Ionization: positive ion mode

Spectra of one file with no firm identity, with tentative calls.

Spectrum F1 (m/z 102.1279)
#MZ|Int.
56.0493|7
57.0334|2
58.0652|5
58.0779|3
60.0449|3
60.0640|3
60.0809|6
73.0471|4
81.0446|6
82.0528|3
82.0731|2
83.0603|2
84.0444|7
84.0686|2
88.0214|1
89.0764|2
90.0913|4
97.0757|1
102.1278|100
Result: Composition C6H16N+; not identified further.

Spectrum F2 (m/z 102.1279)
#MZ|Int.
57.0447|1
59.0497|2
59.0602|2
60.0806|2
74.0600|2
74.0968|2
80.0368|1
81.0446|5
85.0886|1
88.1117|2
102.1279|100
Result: C6H16N+; most likely C6H15N as [M+H]+. No structure assigned.

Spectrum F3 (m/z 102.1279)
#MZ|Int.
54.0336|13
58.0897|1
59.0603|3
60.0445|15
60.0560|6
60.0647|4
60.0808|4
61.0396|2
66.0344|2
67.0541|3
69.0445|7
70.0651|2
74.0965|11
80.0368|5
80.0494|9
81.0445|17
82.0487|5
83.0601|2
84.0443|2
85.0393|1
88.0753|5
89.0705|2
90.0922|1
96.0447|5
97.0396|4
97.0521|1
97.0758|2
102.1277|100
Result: Best ion formula, uncertain: C6H16N+.

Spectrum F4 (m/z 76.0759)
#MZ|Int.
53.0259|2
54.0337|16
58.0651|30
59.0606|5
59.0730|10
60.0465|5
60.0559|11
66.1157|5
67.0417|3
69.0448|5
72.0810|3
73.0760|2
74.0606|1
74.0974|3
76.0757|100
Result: Tentatively Trimethylamine N-oxide, C[N+](C)(C)[O-] or a related isomer (C3H9NO, [M+H]+).

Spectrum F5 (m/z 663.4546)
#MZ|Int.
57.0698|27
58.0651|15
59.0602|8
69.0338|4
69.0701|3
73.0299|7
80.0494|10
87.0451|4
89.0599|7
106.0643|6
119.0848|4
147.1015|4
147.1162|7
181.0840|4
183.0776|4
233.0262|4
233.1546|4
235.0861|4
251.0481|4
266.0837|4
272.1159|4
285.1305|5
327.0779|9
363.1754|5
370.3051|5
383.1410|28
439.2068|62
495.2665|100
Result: Tentatively Tris(2,4-di-tert-butylphenyl)phosphate, CC(C)(C)c1ccc(OP(=O)(Oc2ccc(C(C)(C)C)cc2C(C)(C)C)Oc2ccc(C(C)(C)C)cc2C(C)(C)C)c(C(C)(C)C)c1 or a related isomer (C42H63O4P, [M+H]+). Likely class: Organic phosphoric acids and derivatives. Confidence 0.58.
Ranked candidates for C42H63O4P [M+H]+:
- 0.22 Tris(2,4-di-tert-butylphenyl)phosphate, CC(C)(C)c1ccc(OP(=O)(Oc2ccc(C(C)(C)C)cc2C(C)(C)C)Oc2ccc(C(C)(C)C)cc2C(C)(C)C)c(C(C)(C)C)c1
- 0.04 tris(2,3-ditert-butylphenyl) phosphate, CC(C)(C)c1cccc(OP(=O)(Oc2cccc(C(C)(C)C)c2C(C)(C)C)Oc2cccc(C(C)(C)C)c2C(C)(C)C)c1C(C)(C)C
- 0.74 none of these
Peak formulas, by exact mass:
- 495.2665 = C30H40O4P+ (loss of C12H24)
- 383.1410 = C22H24O4P+
- 363.1754 = C27H23O+
- 327.0779 = C18H16O4P+
- 183.0776 = C6H16O4P+
- 147.1162 = C11H15+
- 57.0698 = C4H9+

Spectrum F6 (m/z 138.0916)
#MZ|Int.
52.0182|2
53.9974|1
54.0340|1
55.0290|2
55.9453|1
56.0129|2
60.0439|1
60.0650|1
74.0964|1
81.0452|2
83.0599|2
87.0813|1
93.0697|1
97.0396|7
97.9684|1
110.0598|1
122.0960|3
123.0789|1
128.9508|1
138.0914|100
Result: C8H12NO+; most likely C8H11NO as [M+H]+. No structure assigned.

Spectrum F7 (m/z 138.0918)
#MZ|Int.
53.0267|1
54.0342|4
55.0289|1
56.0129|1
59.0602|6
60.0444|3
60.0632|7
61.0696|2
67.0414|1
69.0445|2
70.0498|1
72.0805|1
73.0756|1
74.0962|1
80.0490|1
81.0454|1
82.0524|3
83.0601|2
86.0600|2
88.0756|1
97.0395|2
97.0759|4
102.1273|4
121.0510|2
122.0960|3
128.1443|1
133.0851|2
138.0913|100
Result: Best ion formula, uncertain: C8H12NO+.

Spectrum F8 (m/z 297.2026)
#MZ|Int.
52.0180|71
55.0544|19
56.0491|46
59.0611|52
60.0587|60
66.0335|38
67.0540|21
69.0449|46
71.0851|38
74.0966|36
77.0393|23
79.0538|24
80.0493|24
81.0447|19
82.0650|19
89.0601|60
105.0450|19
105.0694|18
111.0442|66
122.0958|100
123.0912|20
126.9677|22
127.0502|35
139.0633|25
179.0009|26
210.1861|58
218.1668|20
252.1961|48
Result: Small ions: 123.0912 C7H11N2+, 122.0958 C8H12N+, 89.0601 C4H9O2+, 82.0650 C5H8N+, 81.0447 C4H5N2+, 80.0493 C5H6N+, 79.0538 C6H7+, 74.0966 C4H12N+, 71.0851 C5H11+, 69.0449 C3H5N2+, 67.0540 C5H7+, 66.0335 C4H4N+, 59.0611 C2H7N2+, 56.0491 C3H6N+, 55.0544 C4H7+, 52.0180 C3H2N+. Often a marker: 89.0601 (polyethylene glycol unit); isomers are possible. No formula scored well. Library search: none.
